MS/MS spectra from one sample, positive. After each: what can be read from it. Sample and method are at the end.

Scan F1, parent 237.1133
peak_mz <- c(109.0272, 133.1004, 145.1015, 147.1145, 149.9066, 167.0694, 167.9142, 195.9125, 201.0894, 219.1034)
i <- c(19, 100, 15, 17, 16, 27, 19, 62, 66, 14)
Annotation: Likely formula C13H16O4 ([M+H]+, ion C13H17O4+). (p = 0.75). Retention 3.1 min.
Assigned peaks: 109.0272 = C6H5O2+; 133.1004 = C10H13+; 145.1015 = C11H13+ (C2H4O4 lost); 167.0694 = C9H11O3+ (C4H6O lost); 201.0894 = C13H13O2+ (2 H2O lost)

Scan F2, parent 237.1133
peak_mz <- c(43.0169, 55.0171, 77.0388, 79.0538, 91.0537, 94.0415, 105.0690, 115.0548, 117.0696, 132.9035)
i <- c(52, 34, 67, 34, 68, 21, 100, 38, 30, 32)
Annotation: Likely formula C13H16O4 ([M+H]+, ion C13H17O4+). (p = 0.87). Retention 3.1 min.
Assigned peaks: 43.0169 = C2H3O+; 55.0171 = C3H3O+; 77.0388 = C6H5+; 79.0538 = C6H7+; 91.0537 = C7H7+; 94.0415 = C6H6O+•; 105.0690 = C8H9+; 115.0548 = C9H7+; 117.0696 = C9H9+

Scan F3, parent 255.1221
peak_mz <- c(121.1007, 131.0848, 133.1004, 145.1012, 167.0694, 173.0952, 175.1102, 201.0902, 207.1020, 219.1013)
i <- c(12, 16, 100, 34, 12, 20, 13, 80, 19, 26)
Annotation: Tentative formulas, best first: C13H19O5+ (score 0.81, explains 96%). Top candidate: [M+H]+ of C13H18O5. Under C13H19O5+: peaks explained: 219.1013 C13H15O3+, 207.1020 C12H15O3+, 201.0902 C13H13O2+, 175.1102 C12H15O+, 173.0952 C12H13O+, 167.0694 C9H11O3+, 145.1012 C11H13+, 133.1004 C10H13+, 131.0848 C10H11+, 121.1007 C9H13+. Retention 3.1 min.

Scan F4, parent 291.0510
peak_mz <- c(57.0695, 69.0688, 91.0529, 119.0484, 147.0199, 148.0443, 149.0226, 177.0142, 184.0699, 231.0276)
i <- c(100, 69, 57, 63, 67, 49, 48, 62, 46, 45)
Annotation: Losses from the precursor: C2H4O2 to 231.0276. Small ions: 69.0688 C5H9+, 57.0695 C4H9+. Retention 3.0 min.

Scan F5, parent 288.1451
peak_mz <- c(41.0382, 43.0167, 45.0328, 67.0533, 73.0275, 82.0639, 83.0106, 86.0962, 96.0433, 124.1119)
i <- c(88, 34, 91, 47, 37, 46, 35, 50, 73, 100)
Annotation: Likely formula C13H21NO6 ([M+H]+, ion C13H22NO6+). Class: Carboxylic acids and derivatives. (p = 0.88). Retention 3.0 min.
Assigned peaks: 41.0382 = C3H5+; 43.0167 = C2H3O+; 45.0328 = C2H5O+; 67.0533 = C5H7+; 73.0275 = C3H5O2+; 82.0639 = C5H8N+; 86.0962 = C5H12N+; 96.0433 = C5H6NO+; 124.1119 = C8H14N+

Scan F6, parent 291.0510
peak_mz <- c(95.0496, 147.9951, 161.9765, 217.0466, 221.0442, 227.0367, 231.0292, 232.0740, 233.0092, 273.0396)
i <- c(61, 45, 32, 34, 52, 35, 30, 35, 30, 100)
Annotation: Losses from the precursor: H2O to 273.0396, C2H4O2 to 231.0292. Small ions: 95.0496 C6H7O+. Retention 3.0 min.

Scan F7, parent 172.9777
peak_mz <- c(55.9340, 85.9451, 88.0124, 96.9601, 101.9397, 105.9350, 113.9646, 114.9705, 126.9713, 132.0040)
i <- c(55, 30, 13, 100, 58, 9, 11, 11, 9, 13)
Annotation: Likely inorganic or metal-containing ion. (p = 0.80). Retention 3.1 min.

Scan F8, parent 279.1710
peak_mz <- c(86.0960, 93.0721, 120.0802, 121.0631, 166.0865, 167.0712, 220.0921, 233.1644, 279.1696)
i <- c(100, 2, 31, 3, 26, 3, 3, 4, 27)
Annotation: [M+H]+ of C15H22N2O3; probably H-Ile-Phe, CCC(C)C(N)C(=O)NC(Cc1ccccc1)C(=O)O or a near isomer. Class: Carboxylic acids and derivatives. (p = 0.74). Retention 3.0 min.
Assigned peaks: 86.0960 = C5H12N+; 120.0802 = C8H10N+; 166.0865 = C9H12NO2+; 233.1644 = C14H21N2O+ (CH2O2 lost); 279.1696 = precursor
Structure candidates for C15H22N2O3 [M+H]+, most likely first: H-Ile-Phe, CCC(C)C(N)C(=O)NC(Cc1ccccc1)C(=O)O: 35%; H-Leu-Phe-OH, CC(C)CC(N)C(=O)NC(Cc1ccccc1)C(=O)O: 22%; none of these: 43%

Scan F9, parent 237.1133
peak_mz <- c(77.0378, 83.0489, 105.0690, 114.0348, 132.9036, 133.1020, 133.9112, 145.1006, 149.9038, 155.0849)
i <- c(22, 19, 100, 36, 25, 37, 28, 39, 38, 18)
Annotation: Likely formula C13H16O4 ([M+H]+, ion C13H17O4+). (p = 0.73). Retention 3.1 min.
Assigned peaks: 77.0378 = C6H5+; 83.0489 = C5H7O+; 105.0690 = C8H9+; 145.1006 = C11H13+ (C2H4O4 lost); 155.0849 = C12H11+ (CH6O4 lost)
Structure candidates for C13H16O4 [M+H]+, most likely first: 2-methyl-3-[(4-methylphenyl)methyl]butanedioic acid, Cc1ccc(CC(C(=O)O)C(C)C(=O)O)cc1: 7%; 2-methyl-3-[(3-methylphenyl)methyl]butanedioic acid, Cc1cccc(CC(C(=O)O)C(C)C(=O)O)c1: 3%; none of these: 90%

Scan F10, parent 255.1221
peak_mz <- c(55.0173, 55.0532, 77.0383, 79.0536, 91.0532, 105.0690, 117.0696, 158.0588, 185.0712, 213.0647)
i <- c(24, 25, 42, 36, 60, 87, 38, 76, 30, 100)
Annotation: Likely formula C13H18O5 ([M+H]+, ion C13H19O5+). This scan alone may not settle the call. (p = 0.92). Retention 3.1 min.
Assigned peaks: 55.0173 = C3H3O+; 55.0532 = C4H7+; 77.0383 = C6H5+; 79.0536 = C6H7+; 91.0532 = C7H7+; 105.0690 = C8H9+; 117.0696 = C9H9+

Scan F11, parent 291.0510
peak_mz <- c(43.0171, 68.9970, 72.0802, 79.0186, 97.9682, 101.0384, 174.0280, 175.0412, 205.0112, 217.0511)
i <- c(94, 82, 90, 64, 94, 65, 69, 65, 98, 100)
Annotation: Small ions: 101.0384 C8H5+, 79.0186 C5H3O+, 72.0802 C4H10N+, 43.0171 C2H3O+. Retention 3.0 min.

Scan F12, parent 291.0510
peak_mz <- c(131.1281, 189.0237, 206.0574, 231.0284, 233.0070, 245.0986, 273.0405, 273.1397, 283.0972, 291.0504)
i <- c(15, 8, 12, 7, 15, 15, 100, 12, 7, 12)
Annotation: Tentative composition C14H11O7+. (p = 0.70). Retention 3.0 min.
Assigned peaks: 206.0574 = C11H10O4+•; 231.0284 = C12H7O5+ (C2H4O2 lost); 273.0405 = C14H9O6+ (H2O lost); 291.0504 = precursor
Structure candidates for C14H10O7 [M+H]+, most likely first: Anhydrofulvic acid, CC1=Cc2oc3cc(O)c(O)c(C(=O)O)c3c(=O)c2CO1: 13%; Penialidin C, CC1=Cc2oc3c(C(=O)O)c(O)c(O)cc3c(=O)c2CO1: 11%; Citromycetin, Cc1cc(=O)c2c(o1)-c1c(cc(O)c(O)c1C(=O)O)OC2: 10%; none of these: 66%

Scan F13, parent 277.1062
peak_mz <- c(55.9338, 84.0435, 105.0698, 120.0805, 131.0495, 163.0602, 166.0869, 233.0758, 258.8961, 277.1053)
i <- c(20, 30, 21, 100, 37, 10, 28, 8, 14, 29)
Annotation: Tentative formulas, best first: C11H21N2O2S2+ (score 0.08, explains 64%). Small ions: 166.0869 C9H12NO2+, 120.0805 C8H10N+, 105.0698 C8H9+. Retention 3.0 min.

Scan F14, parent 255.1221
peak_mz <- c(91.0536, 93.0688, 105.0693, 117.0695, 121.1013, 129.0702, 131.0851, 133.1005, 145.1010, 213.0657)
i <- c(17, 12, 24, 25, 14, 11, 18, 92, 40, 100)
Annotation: Losses from the precursor: C6H10O5 to 93.0688. Small ions: 145.1010 C11H13+, 133.1005 C10H13+, 131.0851 C10H11+, 129.0702 C10H9+, 121.1013 C9H13+, 117.0695 C9H9+, 105.0693 C8H9+, 91.0536 C7H7+. Retention 3.1 min.

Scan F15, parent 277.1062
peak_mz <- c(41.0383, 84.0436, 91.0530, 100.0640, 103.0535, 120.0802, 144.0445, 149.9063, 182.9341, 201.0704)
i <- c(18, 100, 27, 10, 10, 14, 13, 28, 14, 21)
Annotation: Small ions: 120.0802 C8H10N+, 103.0535 C8H7+, 84.0436 C4H6NO+, 41.0383 C3H5+. Retention 3.0 min.

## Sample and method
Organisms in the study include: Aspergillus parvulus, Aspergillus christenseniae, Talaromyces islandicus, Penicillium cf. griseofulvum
Instrument: 6545 Q-TOF LC/MS
Study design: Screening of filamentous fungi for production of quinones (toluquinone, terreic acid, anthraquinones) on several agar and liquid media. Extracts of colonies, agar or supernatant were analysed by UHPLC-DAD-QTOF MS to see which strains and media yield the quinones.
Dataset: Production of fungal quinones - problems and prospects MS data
